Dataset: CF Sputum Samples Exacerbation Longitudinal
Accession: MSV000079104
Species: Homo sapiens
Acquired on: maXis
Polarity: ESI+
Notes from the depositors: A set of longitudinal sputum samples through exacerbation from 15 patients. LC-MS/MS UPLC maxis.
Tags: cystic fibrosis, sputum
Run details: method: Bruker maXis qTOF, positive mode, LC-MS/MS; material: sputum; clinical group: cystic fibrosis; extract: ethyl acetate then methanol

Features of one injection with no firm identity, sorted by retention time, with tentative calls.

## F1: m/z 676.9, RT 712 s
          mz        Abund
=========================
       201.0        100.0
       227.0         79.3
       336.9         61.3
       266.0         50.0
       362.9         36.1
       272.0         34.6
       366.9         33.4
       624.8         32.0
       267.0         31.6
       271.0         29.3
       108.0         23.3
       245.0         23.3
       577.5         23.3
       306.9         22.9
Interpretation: Likely inorganic or metal-containing ion. Estimated probability 0.65.

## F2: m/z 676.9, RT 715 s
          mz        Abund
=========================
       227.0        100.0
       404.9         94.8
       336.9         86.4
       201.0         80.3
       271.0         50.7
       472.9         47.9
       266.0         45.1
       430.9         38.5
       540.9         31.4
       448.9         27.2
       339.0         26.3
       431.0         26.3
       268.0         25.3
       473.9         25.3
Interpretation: Likely inorganic or metal-containing ion. Estimated probability 0.65.

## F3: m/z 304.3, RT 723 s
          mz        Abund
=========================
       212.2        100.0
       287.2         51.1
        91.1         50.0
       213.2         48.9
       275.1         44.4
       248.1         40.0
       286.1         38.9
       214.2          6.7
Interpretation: Tentative composition C21H38N+. This scan alone may not settle the call.
